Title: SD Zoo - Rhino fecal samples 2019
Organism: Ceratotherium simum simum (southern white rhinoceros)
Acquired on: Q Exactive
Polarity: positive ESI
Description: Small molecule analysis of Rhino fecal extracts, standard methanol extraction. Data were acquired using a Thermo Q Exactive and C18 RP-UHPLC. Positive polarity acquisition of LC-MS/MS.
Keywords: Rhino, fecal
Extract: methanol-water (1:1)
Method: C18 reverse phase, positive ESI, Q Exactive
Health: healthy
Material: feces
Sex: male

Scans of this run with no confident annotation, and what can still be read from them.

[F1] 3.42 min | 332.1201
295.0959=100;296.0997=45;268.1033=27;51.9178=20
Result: Best ion formula, uncertain: C18H19O6+. The selected precursor is its M+1 isotope peak.

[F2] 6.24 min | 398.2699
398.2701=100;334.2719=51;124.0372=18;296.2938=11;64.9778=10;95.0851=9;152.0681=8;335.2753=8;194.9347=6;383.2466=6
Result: Likely formula C20H41NO3S ([M+Na]+, ion C20H41NNaO3S+). Another ion of the same compound would help confirm this.
Peak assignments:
  m/z 95.0851 C7H11+
  m/z 124.0372 C4H7NNaO2+
  m/z 152.0681 C6H11NNaO2+
  m/z 334.2719 C19H37NNaO2+ (loss of CH4OS)
  m/z 398.2701 C20H41NNaO3S+ (precursor)

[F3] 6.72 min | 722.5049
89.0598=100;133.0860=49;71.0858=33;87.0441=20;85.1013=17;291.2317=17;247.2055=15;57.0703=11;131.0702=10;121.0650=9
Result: Tentatively CCCCCCCCCc1ccc(OCCOCCOCCOCCOCCOCCOCCOCCOCCOCCOCCO)cc1 or a related isomer (C37H68O12, [M+NH4]+). Likely class: Phenol ethers.
Peak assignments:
  m/z 57.0703 C4H9+
  m/z 71.0858 C5H11+
  m/z 85.1013 C6H13+
  m/z 87.0441 C4H7O2+
  m/z 89.0598 C4H9O2+
  m/z 121.0650 C8H9O+
  m/z 131.0702 C6H11O3+
  m/z 133.0860 C6H13O3+
  m/z 247.2055 C17H27O+
  m/z 291.2317 C19H31O2+
Possible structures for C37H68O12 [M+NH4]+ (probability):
  0.37 CCCCCCCCCc1ccc(OCCOCCOCCOCCOCCOCCOCCOCCOCCOCCOCCO)cc1
  0.11 CCCCCCC(C)(C)c1ccc(OCCOCCOCCOCCOCCOCCOCCOCCOCCOCCOCCO)cc1
  0.06 CCC(C)CCC(CC)c1ccc(OCCOCCOCCOCCOCCOCCOCCOCCOCCOCCOCCO)cc1
  0.46 something else

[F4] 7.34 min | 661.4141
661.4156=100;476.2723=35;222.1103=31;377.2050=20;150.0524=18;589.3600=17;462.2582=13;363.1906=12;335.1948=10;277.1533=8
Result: Likely formula C33H58N4O8 ([M+Na]+, ion C33H58N4NaO8+). Likely class: Peptidomimetics.
Peak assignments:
  m/z 150.0524 C6H9NNaO2+
  m/z 222.1103 C10H17NNaO3+
  m/z 277.1533 C13H22N2NaO3+
  m/z 335.1948 C16H28N2NaO4+
  m/z 377.2050 C18H30N2NaO5+
  m/z 462.2582 C22H37N3NaO6+
  m/z 476.2723 C23H39N3NaO6+
  m/z 661.4156 C33H58N4NaO8+ (precursor)
Possible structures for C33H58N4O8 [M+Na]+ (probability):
  0.16 Sporidesmolide-I, CC(C)CC1N=C(O)C(C(C)C)N=C(O)C(C(C)C)OC(=O)C(CC(C)C)N(C)C(=O)C(C(C)C)N=C(O)C(C(C)C)OC1=O
  0.14 CC(C)CC1NC(=O)C(C(C)C)NC(=O)CC(C)COC(=O)C(CC(C)C)N(C)C(=O)C(C(C)C)NC(=O)C(C(C)C)OC1=O
  0.70 something else

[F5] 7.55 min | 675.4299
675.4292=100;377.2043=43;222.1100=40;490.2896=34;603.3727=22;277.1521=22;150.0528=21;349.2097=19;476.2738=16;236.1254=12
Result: Best ion formula, uncertain: C34H60N4NaO8+.
Peak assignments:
  m/z 150.0528 C6H9NNaO2+
  m/z 222.1100 C10H17NNaO3+
  m/z 236.1254 C11H19NNaO3+
  m/z 277.1521 C13H22N2NaO3+
  m/z 349.2097 C17H30N2NaO4+
  m/z 476.2738 C23H39N3NaO6+
  m/z 490.2896 C24H41N3NaO6+
  m/z 603.3727 C30H52N4NaO7+ (loss of C4H8O)
  m/z 675.4292 C34H60N4NaO8+ (precursor)

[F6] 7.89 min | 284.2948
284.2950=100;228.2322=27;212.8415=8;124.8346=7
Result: Likely formula C18H37NO ([M+H]+, ion C18H38NO+).
Peak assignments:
  m/z 228.2322 C14H30NO+ (loss of C4H8)
  m/z 284.2950 C18H38NO+ (precursor)

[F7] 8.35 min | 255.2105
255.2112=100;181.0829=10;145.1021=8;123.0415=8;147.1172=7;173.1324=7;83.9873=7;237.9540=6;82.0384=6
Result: Ion formula C19H27+; adduct and structure open. This scan alone may not settle the call.
